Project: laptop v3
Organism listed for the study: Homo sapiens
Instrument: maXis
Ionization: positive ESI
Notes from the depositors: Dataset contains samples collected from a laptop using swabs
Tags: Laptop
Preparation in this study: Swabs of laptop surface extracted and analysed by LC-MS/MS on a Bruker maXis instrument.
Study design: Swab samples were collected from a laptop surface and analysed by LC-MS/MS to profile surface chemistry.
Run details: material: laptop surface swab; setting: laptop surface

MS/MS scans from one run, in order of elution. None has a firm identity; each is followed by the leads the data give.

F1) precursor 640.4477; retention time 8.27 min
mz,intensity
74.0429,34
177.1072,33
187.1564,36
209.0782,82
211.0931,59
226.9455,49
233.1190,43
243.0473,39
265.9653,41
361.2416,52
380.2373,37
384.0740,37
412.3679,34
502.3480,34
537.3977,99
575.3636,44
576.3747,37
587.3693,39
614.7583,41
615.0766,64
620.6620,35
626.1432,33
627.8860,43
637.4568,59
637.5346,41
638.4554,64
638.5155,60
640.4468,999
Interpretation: Best ion formula, uncertain: C37H64NNaO4P+. This scan alone may not settle the call.

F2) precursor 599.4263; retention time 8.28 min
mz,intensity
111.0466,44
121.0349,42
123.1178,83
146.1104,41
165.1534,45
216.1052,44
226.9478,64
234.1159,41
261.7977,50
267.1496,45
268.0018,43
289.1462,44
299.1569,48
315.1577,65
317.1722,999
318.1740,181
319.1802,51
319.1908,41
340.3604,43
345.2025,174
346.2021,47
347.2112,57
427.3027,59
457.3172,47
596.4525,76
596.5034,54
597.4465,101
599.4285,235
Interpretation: Best ion formula, uncertain: C35H60NaO6+. This scan alone may not settle the call. (p = 0.71)

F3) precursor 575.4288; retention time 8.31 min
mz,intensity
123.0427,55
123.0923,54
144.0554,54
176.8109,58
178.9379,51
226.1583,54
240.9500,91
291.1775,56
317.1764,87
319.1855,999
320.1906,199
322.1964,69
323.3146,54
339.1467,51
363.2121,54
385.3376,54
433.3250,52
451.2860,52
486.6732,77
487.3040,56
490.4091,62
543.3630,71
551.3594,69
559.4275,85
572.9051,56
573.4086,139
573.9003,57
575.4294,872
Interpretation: Best ion formula, uncertain: C35H59O6+. This scan alone may not settle the call. Much of the strong signal is not assigned to this ion.

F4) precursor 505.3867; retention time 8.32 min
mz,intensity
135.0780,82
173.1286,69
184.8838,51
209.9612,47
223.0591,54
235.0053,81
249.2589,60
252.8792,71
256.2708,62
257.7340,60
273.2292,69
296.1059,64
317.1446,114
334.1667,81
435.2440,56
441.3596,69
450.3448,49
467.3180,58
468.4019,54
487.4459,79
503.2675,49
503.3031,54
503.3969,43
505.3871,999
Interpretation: Best ion formula, uncertain: C31H53O5+. This scan alone may not settle the call.

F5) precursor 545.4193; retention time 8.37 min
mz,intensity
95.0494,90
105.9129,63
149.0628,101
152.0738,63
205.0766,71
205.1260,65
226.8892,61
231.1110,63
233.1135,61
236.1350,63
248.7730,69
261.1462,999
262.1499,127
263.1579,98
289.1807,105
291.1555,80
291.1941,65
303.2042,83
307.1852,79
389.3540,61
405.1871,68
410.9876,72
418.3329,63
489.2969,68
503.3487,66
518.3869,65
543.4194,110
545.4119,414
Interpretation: Best ion formula, uncertain: C32H58NaO5+. This scan alone may not settle the call. (p = 0.78)

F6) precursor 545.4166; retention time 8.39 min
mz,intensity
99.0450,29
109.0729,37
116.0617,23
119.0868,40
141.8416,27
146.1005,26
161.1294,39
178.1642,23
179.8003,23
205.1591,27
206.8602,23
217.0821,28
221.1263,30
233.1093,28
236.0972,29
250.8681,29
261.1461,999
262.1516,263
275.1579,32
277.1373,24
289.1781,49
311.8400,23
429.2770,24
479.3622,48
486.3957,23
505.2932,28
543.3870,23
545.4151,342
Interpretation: Best ion formula, uncertain: C32H58NaO5+. (p = 0.80)

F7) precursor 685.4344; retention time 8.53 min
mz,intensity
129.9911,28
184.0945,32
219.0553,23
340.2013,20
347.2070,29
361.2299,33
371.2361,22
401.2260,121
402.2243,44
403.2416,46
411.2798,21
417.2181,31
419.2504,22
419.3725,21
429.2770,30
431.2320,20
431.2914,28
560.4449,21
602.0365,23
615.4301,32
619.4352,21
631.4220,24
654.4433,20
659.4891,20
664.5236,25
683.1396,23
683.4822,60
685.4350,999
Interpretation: Best ion formula, uncertain: C42H63NaO4P+. This ion alone may not settle the call.

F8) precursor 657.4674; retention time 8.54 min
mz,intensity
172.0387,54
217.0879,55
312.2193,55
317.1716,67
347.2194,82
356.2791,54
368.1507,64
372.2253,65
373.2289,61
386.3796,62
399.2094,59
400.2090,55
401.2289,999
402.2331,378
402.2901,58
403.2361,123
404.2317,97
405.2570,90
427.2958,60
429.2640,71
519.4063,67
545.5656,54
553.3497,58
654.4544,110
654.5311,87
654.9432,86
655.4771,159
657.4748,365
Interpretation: C38H66NaO7+; most likely C38H66O7 as [M+Na]+. No structure assigned. This scan alone may not settle the call. (p = 0.88)

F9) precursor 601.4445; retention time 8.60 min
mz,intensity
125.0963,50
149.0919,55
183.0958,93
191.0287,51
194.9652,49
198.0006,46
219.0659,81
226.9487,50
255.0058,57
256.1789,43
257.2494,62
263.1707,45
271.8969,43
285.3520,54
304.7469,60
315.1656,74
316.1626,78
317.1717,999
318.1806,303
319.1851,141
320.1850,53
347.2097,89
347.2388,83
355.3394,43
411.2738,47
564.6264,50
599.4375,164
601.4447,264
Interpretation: Fragment formulas: 219.0659 C12H11O4+, 125.0963 C8H13O+. Best ion formula, uncertain: C37H61O6+.

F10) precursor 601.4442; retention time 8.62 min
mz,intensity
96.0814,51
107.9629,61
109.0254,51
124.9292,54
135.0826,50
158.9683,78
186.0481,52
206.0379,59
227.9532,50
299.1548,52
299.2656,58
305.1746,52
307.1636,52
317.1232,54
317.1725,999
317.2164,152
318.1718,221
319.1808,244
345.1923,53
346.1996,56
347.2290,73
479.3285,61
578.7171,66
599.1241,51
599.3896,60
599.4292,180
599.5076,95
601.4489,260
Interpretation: Best ion formula, uncertain: C37H61O6+. This scan alone may not settle the call. (p = 0.82)

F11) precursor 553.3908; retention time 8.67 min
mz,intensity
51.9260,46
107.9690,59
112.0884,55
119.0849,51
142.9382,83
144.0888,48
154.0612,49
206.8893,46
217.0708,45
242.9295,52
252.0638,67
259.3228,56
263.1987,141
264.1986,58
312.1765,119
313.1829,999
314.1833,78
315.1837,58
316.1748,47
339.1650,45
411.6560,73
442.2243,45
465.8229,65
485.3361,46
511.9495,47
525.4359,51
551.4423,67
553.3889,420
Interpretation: Best ion formula, uncertain: C30H58NaO5S+. This scan alone may not settle the call. (p = 0.67).
Chance of each structure for C30H58O5S [M+Na]+: Didodecyl 3,3'-sulphinylbispropionate, CCCCCCCCCCCCOC(=O)CC[S+]([O-])CCC(=O)OCCCCCCCCCCCC (24%); other (76%)

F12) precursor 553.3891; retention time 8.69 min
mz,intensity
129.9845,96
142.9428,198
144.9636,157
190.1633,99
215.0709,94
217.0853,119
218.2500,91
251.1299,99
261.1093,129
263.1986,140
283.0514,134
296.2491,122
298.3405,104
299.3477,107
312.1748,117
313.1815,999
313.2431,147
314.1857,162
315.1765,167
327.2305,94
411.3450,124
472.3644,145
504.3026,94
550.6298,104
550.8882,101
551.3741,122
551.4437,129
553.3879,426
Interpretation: Tentatively vitamin e succinate, Cc1c(C)c2c(c(C)c1OC(=O)CCC(=O)O)CCC(C)(CCCC(C)CCCC(C)CCCC(C)C)O2 or a related isomer (C33H54O5, [M+Na]+). This scan alone may not settle the call. (p = 0.56).
Chance of each structure for C33H54O5 [M+Na]+: vitamin e succinate, Cc1c(C)c2c(c(C)c1OC(=O)CCC(=O)O)CCC(C)(CCCC(C)CCCC(C)CCCC(C)C)O2 (56%); CC(=O)Oc1c(C)c(C)c2c(c1C)CC(OC(C)=O)C(C)(CCCC(C)CCCC(C)CCCC(C)C)O2 (8%); COC(=O)CC(=O)Oc1c(C)c(C)c2c(c1C)CCC(C)(CCCC(C)CCCC(C)CCCC(C)C)O2 (5%); CC(=O)OCC(=O)Oc1c(C)c(C)c2c(c1C)CCC(C)(CCCC(C)CCCC(C)CCCC(C)C)O2 (4%); other (27%)

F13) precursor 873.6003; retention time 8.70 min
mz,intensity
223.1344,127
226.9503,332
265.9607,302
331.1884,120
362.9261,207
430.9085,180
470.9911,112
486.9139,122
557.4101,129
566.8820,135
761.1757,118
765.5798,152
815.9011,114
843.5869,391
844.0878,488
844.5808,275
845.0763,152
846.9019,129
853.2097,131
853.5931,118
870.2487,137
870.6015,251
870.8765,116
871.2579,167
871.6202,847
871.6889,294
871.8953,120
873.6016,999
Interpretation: Mass differences fit HF to 853.5931, CH2O to 843.5869. No formula scored well. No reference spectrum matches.

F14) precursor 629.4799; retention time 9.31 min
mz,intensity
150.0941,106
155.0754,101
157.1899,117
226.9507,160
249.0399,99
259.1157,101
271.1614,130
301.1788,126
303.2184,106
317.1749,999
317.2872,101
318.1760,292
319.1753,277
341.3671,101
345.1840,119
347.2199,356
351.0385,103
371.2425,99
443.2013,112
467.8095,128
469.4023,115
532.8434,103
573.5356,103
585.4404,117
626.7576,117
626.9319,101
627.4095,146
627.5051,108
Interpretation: Best ion formula, uncertain: C39H65O6+. This scan alone may not settle the call.

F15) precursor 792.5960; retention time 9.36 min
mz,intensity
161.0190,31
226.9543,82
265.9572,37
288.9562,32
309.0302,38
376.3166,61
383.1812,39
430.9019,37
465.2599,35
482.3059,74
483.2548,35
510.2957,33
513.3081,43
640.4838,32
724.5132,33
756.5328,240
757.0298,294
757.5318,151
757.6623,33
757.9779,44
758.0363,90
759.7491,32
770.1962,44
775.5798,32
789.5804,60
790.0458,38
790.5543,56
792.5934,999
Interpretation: Best ion formula, uncertain: C44H83NNaO9+. This ion alone may not settle the call.

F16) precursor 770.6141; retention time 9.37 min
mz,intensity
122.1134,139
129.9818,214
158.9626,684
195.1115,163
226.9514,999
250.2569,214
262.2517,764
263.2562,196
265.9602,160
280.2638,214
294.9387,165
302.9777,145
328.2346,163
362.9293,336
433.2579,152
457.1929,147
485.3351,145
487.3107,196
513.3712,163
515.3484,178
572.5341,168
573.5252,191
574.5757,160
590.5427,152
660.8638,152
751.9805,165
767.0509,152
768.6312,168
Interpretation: Main product ions: 573.5252 C38H69O3+, 280.2638 C18H34NO+, 262.2517 C18H32N+. C44H84NO9+; most likely C44H83NO9 as [M+H]+. No structure assigned. Much of the strong signal is not assigned to this ion.

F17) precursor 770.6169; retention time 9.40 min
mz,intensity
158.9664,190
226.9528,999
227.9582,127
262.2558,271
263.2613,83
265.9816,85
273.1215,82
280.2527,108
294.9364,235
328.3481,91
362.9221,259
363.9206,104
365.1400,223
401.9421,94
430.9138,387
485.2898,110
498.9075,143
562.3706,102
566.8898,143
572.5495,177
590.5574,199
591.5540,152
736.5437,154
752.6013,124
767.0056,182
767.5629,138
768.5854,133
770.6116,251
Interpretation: Best ion formula, uncertain: C44H84NO9+. Much of the strong signal is not assigned to this ion.

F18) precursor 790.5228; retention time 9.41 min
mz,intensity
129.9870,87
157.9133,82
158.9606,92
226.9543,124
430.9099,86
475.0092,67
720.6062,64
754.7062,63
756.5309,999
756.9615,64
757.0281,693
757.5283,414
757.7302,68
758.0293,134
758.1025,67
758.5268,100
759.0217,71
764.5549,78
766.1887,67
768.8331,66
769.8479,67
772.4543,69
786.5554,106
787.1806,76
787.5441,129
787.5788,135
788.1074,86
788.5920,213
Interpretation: Best ion formula, uncertain: C41H77NO11P+.

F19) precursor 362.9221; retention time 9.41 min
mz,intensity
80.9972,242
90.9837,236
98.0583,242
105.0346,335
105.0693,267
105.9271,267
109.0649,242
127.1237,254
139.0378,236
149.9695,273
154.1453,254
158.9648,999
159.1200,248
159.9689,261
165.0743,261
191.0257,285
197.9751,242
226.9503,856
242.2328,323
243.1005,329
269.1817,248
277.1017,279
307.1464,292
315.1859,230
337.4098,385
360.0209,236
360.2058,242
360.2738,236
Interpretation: By mass alone: 127.1237 C7H15N2+, 105.0693 C8H9+. No formula scored well. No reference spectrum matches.
